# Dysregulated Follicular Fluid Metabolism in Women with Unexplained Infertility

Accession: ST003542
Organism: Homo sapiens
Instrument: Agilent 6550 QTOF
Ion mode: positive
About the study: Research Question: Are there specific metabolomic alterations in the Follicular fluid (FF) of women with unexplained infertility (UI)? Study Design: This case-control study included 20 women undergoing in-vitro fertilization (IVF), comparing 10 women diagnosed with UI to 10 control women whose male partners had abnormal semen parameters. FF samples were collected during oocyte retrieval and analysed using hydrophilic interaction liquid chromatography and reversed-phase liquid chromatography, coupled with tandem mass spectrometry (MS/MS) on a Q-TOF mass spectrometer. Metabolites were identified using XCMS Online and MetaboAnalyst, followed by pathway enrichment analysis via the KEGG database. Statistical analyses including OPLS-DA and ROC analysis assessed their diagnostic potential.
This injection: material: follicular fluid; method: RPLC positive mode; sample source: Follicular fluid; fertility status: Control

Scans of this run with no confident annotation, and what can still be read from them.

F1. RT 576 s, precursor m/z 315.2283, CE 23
Large [40-100%]: 109.0632 [C7H9O+] | Medium [10-40%]: 123.0803 [C8H11O+]	315.2292 [precursor] | Small [0-10%]: 105.0669	109.0999 [C8H13+]	133.0998 [C10H13+]	145.0997 [C11H13+]	167.0851 [C13H11+]	175.1440	177.1253 [C12H17O+]	189.1565	239.1819	273.2198 [C19H29O+ (C2H2O lost)]	297.2108
Assignment: Tentatively progesterone, CC(=O)C1CCC2C3CCC4=CC(=O)CCC4(C)C3CCC12C (C21H30O2, [M+H]+). (p = 0.56).
Candidates for C21H30O2 [M+H]+, with the chance of each: progesterone, CC(=O)C1CCC2C3CCC4=CC(=O)CCC4(C)C3CCC12C: 0.56; C=C1CCC(O)CC1=CC=C1CCCC2(C)C(C(C)=O)CCC12: 0.08; CC(=O)C1CCC2C1CCC1(C)C2CCC2=CC(=O)CCC21C: 0.07; CC(C)C12CCC3C(CCC4=CC(=O)CCC43C)C1CCC2=O: 0.04; not listed: 0.25

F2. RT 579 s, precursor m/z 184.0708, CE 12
Large [40-100%]: 124.9980 [C2H6O4P+ (C3H9N lost)]	184.0708 [precursor] | Small [0-10%]: 124.9556	129.0706
Assignment: The ion is C5H15NO4P+. This scan alone may not settle the call. (p = 0.95)

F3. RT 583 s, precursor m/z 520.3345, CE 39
Large [40-100%]: 104.1059 [C5H14NO+]	184.0709 [C5H15NO4P+] | Medium [10-40%]: 106.9477	124.9971	166.0614 [C5H13NO3P+] | Small [0-10%]: 121.0617	146.9809
Assignment: Ion C26H51NO7P+, likely [M+H]+ of C26H50NO7P; structure open. (p = 0.84)

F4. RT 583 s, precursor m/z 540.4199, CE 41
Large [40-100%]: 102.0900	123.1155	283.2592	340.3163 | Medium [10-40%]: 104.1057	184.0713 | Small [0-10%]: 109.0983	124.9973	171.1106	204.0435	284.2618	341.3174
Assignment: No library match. No formula scored well. Low-mass fragments fit 123.1155 C9H15+, 104.1057 C5H14NO+. Possible markers: 104.1057 (choline).

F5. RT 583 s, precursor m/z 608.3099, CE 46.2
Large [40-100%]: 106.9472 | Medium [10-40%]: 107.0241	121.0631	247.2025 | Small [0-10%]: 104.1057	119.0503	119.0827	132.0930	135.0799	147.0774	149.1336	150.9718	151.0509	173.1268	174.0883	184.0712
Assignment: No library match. No formula scored well. Low-mass fragments fit 135.0799 C9H11O+, 104.1057 C5H14NO+. The spectrum may be mixed.

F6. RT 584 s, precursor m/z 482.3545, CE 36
Large [40-100%]: 104.1060 [C5H14NO+] | Medium [10-40%]: 124.9995 [C2H6O4P+]	166.0597	181.0227	184.0700 | Small [0-10%]: 105.1076	240.0977 [C8H19NO5P+]
Assignment: A weak lead: LPC O-16:0, C24H52NO6P, [M+H]+. This scan alone may not settle the call. (p = 0.67)

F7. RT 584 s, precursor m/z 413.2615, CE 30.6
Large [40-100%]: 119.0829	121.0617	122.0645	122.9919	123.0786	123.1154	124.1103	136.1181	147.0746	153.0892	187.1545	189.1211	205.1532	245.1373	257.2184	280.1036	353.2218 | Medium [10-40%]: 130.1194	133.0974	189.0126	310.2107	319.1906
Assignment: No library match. No formula scored well. Low-mass fragments fit 147.0746 C5H11N2O3+, 124.1103 C8H14N+, 123.1154 C9H15+.

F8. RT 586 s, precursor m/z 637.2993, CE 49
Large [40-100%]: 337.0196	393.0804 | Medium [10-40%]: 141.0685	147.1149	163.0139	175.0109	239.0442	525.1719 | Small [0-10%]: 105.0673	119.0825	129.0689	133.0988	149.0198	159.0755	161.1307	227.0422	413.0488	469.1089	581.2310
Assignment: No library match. No formula scored well. Low-mass fragments fit 161.1307 C12H17+, 147.1149 C11H15+, 141.0685 C11H9+, 129.0689 C10H9+.

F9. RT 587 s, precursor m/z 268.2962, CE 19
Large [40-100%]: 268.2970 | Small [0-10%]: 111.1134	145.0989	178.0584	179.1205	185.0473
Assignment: Ion formula probably C18H38N+. This scan alone may not settle the call.

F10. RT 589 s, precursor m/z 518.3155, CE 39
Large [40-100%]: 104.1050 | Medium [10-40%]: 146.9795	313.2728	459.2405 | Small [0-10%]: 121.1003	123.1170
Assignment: Ion formula probably C24H50NNaO7P+. This scan alone may not settle the call. Much of the strong signal is not assigned to this ion.

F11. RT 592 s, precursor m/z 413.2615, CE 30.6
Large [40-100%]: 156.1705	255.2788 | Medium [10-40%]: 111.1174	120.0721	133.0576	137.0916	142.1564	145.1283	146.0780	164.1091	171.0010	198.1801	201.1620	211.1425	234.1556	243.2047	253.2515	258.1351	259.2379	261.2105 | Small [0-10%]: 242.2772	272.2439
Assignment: Ion formula probably C24H38NaO4+. This scan alone may not settle the call. Much of the strong signal is not assigned to this ion.

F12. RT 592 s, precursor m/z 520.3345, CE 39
Large [40-100%]: 104.1054 [C5H14NO+]	184.0710 [C5H15NO4P+] | Medium [10-40%]: 124.9973	127.0371 [C6H7O3+]	184.1656 | Small [0-10%]: 106.9476	128.1408	135.1131	142.1549	146.9802	166.0690	240.2733	242.2781	316.2616
Assignment: Ion C26H51NO7P+, likely [M+H]+ of C26H50NO7P; structure open. Likely class: Glycerophospholipids. This scan alone may not settle the call. (p = 0.87)

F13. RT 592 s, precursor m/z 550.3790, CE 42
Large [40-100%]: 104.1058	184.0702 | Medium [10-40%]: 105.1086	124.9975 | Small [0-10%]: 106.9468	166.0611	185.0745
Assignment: The ion is C28H57NO7P+. This scan alone may not settle the call.

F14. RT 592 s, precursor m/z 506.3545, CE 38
Large [40-100%]: 124.9986 [C2H6O4P+]	163.0142 [C5H8O4P+] | Medium [10-40%]: 106.9862	107.0836	109.1005 [C8H13+]	166.0588	234.1524	447.2834 [C23H44O6P+ (C3H9N lost)]	506.3516 [precursor] | Small [0-10%]: 125.1311 [C9H17+]	128.1412	135.1123	139.0146 [C3H8O4P+]	142.1565	162.9884	164.0153	166.0294	199.0881	220.1324 [C13H18NO2+]	240.0928	311.2946	448.2824
Assignment: Ion formula probably C26H53NO6P+. This scan alone may not settle the call. (p = 0.79)

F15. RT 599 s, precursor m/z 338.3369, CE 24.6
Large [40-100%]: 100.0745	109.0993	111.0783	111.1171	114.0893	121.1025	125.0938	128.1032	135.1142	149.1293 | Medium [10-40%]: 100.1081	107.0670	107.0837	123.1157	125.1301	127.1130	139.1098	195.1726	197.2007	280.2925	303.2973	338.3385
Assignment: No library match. No formula scored well. Low-mass fragments fit 123.1157 C9H15+, 107.0837 C8H11+.

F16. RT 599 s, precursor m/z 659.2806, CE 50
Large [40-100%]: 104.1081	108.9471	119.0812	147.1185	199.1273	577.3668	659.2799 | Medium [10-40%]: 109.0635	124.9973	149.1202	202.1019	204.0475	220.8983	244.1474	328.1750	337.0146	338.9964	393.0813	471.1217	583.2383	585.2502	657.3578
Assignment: Ion formula probably C33H50NaO8P2+. This ion alone may not settle the call.

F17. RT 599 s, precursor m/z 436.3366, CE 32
Large [40-100%]: 149.0213 [C8H5O3+] | Medium [10-40%]: 121.0272 [C7H5O2+]	150.0230 | Small [0-10%]: 107.0828	108.9464	123.1139	145.0989	167.0303	184.0690	205.1882	321.2031 [C19H29O4+]	388.3451
Assignment: Ion formula probably C26H46NO4+. This scan alone may not settle the call. (p = 0.78)

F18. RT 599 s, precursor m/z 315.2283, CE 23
Large [40-100%]: 109.0643 [C7H9O+] | Medium [10-40%]: 123.0802 [C8H11O+] | Small [0-10%]: 107.0810	110.0668	121.0995 [C9H13+]	133.0996 [C10H13+]	135.1129	145.0979	147.1154 [C11H15+]	157.1030	173.1255	177.1246	239.1720	297.2139	315.2238
Assignment: Tentatively progesterone, CC(=O)C1CCC2C3CCC4=CC(=O)CCC4(C)C3CCC12C or a related isomer (C21H30O2, [M+H]+). This scan alone may not settle the call. (p = 0.67).
Candidates for C21H30O2 [M+H]+, with the chance of each: progesterone, CC(=O)C1CCC2C3CCC4=CC(=O)CCC4(C)C3CCC12C: 0.47; CC(=O)C1CCC2C1CCC1(C)C2CCC2=CC(=O)CCC21C: 0.14; C=C1CCC(O)CC1=CC=C1CCCC2(C)C(C(C)=O)CCC12: 0.09; CC(C)C12CCC3C(CCC4=CC(=O)CCC43C)C1CCC2=O: 0.05; CC(=O)C1CCC2C3CCC4=CCC(=O)CC4(C)C3CCC12C: 0.03; not listed: 0.22

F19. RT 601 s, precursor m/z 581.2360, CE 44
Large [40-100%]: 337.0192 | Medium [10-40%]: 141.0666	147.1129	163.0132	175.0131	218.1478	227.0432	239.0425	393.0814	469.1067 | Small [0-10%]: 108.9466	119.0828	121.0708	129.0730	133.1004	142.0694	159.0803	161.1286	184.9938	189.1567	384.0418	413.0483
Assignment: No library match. No formula scored well. Low-mass fragments fit 133.1004 C10H13+.

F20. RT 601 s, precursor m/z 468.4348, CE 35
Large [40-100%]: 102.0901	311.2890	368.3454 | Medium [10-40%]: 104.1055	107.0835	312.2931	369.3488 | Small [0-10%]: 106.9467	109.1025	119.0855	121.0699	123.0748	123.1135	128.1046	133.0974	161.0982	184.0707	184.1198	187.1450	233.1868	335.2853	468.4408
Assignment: Ion formula probably C29H58NO3+. This scan alone may not settle the call.

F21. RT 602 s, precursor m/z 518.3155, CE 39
Large [40-100%]: 104.1057 [C5H14NO+]	146.9802 [C2H5NaO4P+] | Medium [10-40%]: 175.0007	313.2691	459.2399 | Small [0-10%]: 102.9807	104.9711 [H3NaO3P+]	107.0834	128.1404	133.0973	179.1002	184.0709	212.2320	240.2764	313.3000	361.1864
Assignment: Probably LPC 16:0, C24H50NO7P, as [M+Na]+. (p = 0.87)

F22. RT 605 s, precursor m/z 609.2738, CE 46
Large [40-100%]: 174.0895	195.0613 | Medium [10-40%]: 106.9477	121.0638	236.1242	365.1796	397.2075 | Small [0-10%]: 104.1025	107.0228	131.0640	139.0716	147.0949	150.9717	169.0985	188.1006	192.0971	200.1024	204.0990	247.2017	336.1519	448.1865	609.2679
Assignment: The ion is C33H41N2O9+.
